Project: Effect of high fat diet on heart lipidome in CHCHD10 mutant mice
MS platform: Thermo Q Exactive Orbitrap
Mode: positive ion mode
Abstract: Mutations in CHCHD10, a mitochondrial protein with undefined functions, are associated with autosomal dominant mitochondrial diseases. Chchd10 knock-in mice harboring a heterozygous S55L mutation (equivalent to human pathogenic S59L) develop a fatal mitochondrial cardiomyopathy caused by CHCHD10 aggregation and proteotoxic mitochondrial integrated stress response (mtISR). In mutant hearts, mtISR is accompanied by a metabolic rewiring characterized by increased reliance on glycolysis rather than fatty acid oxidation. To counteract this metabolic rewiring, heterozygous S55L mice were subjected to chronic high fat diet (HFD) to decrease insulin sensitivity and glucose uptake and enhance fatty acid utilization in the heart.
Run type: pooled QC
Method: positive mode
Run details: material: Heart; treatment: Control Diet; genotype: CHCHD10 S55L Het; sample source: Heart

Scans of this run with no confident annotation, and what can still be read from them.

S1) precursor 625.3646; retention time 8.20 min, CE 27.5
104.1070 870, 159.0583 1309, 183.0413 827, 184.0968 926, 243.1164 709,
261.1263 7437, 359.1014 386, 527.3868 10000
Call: Losses from the precursor: H3PO4 to 527.3868. Small ions: 104.1070 C5H14NO+.

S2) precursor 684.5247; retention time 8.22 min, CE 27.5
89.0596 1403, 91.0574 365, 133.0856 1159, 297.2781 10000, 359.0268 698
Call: Small ions: 133.0856 C6H13O3+, 89.0596 C4H9O2+.

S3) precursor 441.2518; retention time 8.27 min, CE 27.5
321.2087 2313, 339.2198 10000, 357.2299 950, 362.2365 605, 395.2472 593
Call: Formula candidates: C21H37N4O4S+, score 0.52. If right, neutral C21H36N4O4S, [M+H]+. Under C21H37N4O4S+: fragment formulas: 395.2472 C20H35N4O2S+, 357.2299 C17H33N4O2S+, 339.2198 C17H31N4OS+, 321.2087 C16H33O4S+.

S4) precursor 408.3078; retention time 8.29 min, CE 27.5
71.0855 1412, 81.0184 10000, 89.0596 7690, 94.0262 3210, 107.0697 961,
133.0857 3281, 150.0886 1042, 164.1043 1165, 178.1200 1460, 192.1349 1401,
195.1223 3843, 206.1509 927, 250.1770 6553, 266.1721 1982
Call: Ion formula probably C22H43NNaO4+.
Peak assignments: m/z 71.0855 C5H11+ | m/z 81.0184 CH5O4+ | m/z 94.0262 C3H5NNaO+ | m/z 107.0697 C4H11O3+ | m/z 150.0886 C7H13NNaO+ | m/z 164.1043 C8H15NNaO+ | m/z 178.1200 C9H17NNaO+ | m/z 192.1349 C10H19NNaO+ | m/z 206.1509 C11H21NNaO+ | m/z 250.1770 C13H25NNaO2+ | m/z 266.1721 C13H25NNaO3+

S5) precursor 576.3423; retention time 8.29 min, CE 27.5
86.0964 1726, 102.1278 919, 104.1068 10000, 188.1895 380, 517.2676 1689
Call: Formula candidates: C34H46N3O5+, score 0.52. If right, neutral C34H45N3O5, [M+H]+. Under C34H46N3O5+: fragment formulas: 517.2676 C31H37N2O5+, 104.1068 C5H14NO+, 102.1278 C6H16N+, 86.0964 C5H12N+.

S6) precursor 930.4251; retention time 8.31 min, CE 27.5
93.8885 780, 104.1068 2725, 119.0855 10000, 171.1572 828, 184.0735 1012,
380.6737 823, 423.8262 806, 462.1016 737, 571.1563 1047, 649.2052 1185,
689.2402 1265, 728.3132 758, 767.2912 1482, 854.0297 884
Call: Small ions: 119.0855 C9H11+, 104.1068 C5H14NO+. Often a marker: 104.1068 (choline); isomers are possible.

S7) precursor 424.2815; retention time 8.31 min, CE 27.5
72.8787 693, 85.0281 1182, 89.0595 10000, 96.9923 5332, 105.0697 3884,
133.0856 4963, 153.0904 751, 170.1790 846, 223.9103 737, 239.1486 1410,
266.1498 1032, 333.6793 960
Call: Formula candidates: C20H43NO6P+, score 0.84. If right, neutral C20H42NO6P, [M+H]+. Under C20H43NO6P+: main product ions: 153.0904 C9H13O2+, 133.0856 C6H13O3+, 105.0697 C8H9+, 96.9923 C4HO3+, 89.0595 C4H9O2+, 85.0281 C4H5O2+.

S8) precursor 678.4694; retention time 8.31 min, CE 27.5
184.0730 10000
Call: Likely the lipid PC 27:1;O (C35H68NO9P, [M+H]+). This ion alone may not settle the call.

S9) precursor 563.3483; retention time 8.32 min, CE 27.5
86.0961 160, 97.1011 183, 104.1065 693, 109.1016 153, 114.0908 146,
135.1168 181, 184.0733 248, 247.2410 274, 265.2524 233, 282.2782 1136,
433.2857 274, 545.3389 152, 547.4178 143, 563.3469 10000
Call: Ion formula probably C29H52N2NaO5S+. This ion alone may not settle the call.
Peak assignments: m/z 86.0961 C5H12N+ | m/z 97.1011 C7H13+ | m/z 104.1065 C5H14NO+ | m/z 109.1016 C8H13+ | m/z 114.0908 C6H12NO+ | m/z 135.1168 C10H15+ | m/z 247.2410 C18H31+ | m/z 265.2524 C18H33O+ | m/z 282.2782 C18H36NO+ | m/z 433.2857 C23H42N2NaO2S+ | m/z 545.3389 C29H50N2NaO4S+ loss of H2O | m/z 563.3469 C29H52N2NaO5S+ (precursor)

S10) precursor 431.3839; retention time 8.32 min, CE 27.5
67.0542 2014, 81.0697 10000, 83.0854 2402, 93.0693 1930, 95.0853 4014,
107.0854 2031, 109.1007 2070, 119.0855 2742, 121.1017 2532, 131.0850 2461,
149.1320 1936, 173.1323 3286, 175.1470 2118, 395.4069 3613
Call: Losses from the precursor: HCl to 395.4069. Small ions: 173.1323 C13H17+, 149.1320 C11H17+, 131.0850 C10H11+, 119.0855 C9H11+, 109.1007 C8H13+, 107.0854 C8H11+, 95.0853 C7H11+, 93.0693 C7H9+, 83.0854 C6H11+, 81.0697 C6H9+, 67.0542 C5H7+.

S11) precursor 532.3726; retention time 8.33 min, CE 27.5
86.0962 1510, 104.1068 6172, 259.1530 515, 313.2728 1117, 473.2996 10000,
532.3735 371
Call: Likely the lipid PC O-18:0 (C26H56NO6P, [M+Na]+).
Peak assignments: m/z 86.0962 C5H12N+ | m/z 104.1068 C5H14NO+ | m/z 313.2728 C19H37O3+ | m/z 473.2996 C23H47NaO6P+ loss of C3H9N | m/z 532.3735 C26H56NNaO6P+ (precursor)

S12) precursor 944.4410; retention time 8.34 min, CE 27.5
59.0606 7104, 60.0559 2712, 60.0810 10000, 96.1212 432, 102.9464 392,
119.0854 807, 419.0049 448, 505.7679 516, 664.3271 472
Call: Small ions: 119.0854 C9H11+, 60.0810 C3H10N+, 59.0606 C2H7N2+.

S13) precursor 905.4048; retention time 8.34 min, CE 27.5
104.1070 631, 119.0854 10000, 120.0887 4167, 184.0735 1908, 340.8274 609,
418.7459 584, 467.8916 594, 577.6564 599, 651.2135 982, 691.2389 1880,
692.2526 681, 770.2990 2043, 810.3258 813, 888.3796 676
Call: Small ions: 119.0854 C9H11+, 104.1070 C5H14NO+.

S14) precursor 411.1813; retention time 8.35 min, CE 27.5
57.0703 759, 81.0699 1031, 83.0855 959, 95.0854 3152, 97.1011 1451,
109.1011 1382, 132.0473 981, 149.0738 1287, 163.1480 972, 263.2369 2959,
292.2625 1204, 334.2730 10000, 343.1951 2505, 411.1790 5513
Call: Small ions: 163.1480 C12H19+, 109.1011 C8H13+, 97.1011 C7H13+, 95.0854 C7H11+, 83.0855 C6H11+, 81.0699 C6H9+, 57.0703 C4H9+.

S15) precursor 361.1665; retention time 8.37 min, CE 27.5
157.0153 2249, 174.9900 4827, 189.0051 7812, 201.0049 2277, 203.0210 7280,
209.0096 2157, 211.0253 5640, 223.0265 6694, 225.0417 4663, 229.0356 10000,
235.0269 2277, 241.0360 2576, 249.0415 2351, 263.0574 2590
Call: Reads as metal adduct ion.
